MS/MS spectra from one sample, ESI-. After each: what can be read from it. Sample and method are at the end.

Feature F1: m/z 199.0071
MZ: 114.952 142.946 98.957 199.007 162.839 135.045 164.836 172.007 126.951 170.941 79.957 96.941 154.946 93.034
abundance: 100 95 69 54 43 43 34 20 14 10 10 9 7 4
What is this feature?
Likely inorganic or metal-containing ion. (p = 0.80).

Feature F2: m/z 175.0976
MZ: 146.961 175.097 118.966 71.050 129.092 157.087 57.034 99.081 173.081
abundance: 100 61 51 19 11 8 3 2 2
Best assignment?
Ion formula probably C8H15O4-. Some main peaks are unassigned, so the spectrum may be mixed.

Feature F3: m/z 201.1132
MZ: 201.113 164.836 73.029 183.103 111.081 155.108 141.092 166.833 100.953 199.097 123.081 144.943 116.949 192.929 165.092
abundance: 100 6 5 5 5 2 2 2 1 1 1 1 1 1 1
annotation: [C10H17O4- (precursor)] - [C3H5O2-] [C10H15O3- loss of H2O] [C7H11O- loss of C3H6O3] [C9H15O2- loss of CH2O2] [C8H13O2- loss of C2H4O2] - - - [C8H11O- loss of C2H6O3] - - - [C10H13O2- loss of 2 H2O]
Identity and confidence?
Ion formula C10H17O4-; adduct and structure open. (p = 1.00).

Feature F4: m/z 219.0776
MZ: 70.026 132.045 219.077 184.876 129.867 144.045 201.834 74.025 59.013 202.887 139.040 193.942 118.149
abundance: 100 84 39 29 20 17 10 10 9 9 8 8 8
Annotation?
Ion formula C11H11N2O3-; adduct and structure open. Some main peaks are unassigned, so the spectrum may be mixed.

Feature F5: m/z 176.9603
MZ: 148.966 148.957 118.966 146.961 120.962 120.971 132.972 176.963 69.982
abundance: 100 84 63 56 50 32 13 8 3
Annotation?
Likely inorganic or metal-containing ion. (p = 0.80).

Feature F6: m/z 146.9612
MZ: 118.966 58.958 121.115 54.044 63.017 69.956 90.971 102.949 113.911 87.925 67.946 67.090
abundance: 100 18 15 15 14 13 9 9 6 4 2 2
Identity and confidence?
Likely inorganic or metal-containing ion. (p = 0.65).

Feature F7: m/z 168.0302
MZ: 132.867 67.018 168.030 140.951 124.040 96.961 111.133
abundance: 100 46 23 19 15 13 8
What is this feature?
Ion formula C7H6NO4-; adduct and structure open. Some main peaks are unassigned, so the spectrum may be mixed.

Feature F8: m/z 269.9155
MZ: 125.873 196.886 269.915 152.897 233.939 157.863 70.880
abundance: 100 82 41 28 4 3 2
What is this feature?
Likely inorganic or metal-containing ion. (p = 0.65).

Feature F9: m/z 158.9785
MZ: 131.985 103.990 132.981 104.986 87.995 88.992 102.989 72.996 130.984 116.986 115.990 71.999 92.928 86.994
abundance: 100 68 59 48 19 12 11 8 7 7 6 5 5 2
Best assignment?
Likely inorganic or metal-containing ion. (p = 0.80).

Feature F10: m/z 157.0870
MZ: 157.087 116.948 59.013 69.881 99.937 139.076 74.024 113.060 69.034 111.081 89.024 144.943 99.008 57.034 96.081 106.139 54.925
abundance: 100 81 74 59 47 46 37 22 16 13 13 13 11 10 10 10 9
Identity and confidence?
Ion formula C8H13O3-; adduct and structure open.

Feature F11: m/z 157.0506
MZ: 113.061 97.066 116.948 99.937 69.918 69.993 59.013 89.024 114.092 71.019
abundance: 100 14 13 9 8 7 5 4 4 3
annotation: [C6H9O2- loss of CO2] - - - - - [C2H3O2- loss of C5H6O2] - - -
Best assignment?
Ion formula probably C7H9O4-. The call may need more than this one scan. (p = 0.74).

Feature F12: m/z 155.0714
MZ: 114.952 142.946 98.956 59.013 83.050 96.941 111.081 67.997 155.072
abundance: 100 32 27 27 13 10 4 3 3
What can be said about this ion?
Ion formula probably C8H11O3-. Some main peaks are unassigned, so the spectrum may be mixed.

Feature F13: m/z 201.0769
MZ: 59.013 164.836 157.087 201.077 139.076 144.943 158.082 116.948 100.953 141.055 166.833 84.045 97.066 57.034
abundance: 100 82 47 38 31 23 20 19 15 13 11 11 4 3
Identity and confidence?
Precursor loses CO2 to 157.087, C2H4O2 to 141.055.

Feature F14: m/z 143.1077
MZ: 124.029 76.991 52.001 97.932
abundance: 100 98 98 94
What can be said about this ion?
Ion formula C8H15O2-; adduct and structure open. Some main peaks are unassigned, so the spectrum may be mixed.

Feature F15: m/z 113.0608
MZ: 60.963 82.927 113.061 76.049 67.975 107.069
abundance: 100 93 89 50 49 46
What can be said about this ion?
Ion formula C6H9O2-; adduct and structure open. Some main peaks are unassigned, so the spectrum may be mixed.

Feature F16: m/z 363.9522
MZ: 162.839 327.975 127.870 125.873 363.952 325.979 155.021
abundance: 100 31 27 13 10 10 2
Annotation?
Likely inorganic or metal-containing ion. (p = 0.80).

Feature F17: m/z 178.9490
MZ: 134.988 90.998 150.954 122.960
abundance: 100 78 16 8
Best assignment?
Likely inorganic or metal-containing ion. (p = 0.80).

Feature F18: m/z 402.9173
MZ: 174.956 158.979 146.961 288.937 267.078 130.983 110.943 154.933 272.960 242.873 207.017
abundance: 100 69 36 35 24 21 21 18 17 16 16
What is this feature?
Likely inorganic or metal-containing ion. (p = 0.80).

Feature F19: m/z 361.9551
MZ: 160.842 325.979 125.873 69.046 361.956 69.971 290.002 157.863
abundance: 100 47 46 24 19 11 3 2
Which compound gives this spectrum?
Likely inorganic or metal-containing ion. (p = 0.80).

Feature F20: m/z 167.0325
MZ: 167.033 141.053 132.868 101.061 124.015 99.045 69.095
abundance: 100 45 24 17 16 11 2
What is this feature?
Not annotated.

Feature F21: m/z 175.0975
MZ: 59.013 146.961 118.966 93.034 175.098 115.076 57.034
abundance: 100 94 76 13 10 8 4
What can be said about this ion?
Ion formula probably C8H15O4-. Some main peaks are unassigned, so the spectrum may be mixed.

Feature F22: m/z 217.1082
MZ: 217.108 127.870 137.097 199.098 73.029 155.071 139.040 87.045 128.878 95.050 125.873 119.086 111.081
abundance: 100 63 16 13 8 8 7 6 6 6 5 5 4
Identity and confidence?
Ion formula C10H17O5-; adduct and structure open.
